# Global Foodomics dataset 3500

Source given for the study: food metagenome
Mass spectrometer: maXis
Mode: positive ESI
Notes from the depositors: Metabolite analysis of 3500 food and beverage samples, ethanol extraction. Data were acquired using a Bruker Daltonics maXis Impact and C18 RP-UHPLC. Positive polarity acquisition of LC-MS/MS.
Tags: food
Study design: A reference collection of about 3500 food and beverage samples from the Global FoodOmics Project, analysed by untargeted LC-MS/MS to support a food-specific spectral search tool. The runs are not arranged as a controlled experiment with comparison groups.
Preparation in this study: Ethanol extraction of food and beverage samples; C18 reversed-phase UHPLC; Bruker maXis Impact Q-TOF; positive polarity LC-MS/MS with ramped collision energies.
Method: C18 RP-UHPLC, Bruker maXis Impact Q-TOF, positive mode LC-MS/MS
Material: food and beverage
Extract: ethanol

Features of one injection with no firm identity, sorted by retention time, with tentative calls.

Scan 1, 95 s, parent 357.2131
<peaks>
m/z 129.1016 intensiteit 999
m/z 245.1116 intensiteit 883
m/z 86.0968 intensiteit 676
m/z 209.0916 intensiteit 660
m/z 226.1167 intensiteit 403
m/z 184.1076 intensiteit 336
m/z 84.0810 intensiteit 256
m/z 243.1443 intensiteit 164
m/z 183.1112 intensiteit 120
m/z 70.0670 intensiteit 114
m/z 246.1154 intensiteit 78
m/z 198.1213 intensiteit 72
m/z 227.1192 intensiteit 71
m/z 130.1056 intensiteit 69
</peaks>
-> Best ion formula, uncertain: C16H29N4O5+. Confidence 0.70.
Assigned peaks: 84.0810 C5H10N+; 86.0968 C5H12N+; 129.1016 C6H13N2O+; 184.1076 C8H14N3O2+; 209.0916 C10H13N2O3+; 243.1443 C10H19N4O3+; 245.1116 C10H17N2O5+

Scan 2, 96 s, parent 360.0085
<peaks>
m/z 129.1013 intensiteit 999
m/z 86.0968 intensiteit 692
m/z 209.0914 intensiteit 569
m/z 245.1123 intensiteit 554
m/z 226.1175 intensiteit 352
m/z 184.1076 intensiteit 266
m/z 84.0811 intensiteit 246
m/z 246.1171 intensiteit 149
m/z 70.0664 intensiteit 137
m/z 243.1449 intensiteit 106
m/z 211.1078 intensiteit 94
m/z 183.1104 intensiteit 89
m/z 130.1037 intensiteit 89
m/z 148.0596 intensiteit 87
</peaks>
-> Low-mass fragments fit 86.0968 C5H12N+, 84.0811 C5H10N+. Commonly read as 86.0968 (leucine or isoleucine immonium), 84.0811 (lysine or pipecolate immonium), though other structures fit. No formula scored well. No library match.

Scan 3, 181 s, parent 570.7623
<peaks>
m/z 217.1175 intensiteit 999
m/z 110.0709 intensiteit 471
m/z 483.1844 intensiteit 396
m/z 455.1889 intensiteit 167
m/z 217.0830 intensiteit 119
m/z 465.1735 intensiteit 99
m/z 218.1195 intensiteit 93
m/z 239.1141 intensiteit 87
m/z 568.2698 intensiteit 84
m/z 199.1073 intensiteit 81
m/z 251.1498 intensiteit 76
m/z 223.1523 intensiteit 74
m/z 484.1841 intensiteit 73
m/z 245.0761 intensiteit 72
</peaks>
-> Low-mass fragments fit 110.0709 C5H8N3+. Commonly read as 110.0709 (histidine immonium), though other structures fit. No formula scored well. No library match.

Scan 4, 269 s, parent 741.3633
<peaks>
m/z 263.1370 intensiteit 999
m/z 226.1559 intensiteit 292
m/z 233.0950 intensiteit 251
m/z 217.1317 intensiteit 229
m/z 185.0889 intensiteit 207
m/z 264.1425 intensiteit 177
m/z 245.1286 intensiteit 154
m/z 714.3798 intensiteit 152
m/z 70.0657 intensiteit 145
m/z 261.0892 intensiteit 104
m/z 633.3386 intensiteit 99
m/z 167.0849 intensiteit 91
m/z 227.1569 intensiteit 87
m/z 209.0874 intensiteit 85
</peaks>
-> Low-mass fragments fit 70.0657 C4H8N+. No formula scored well. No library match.
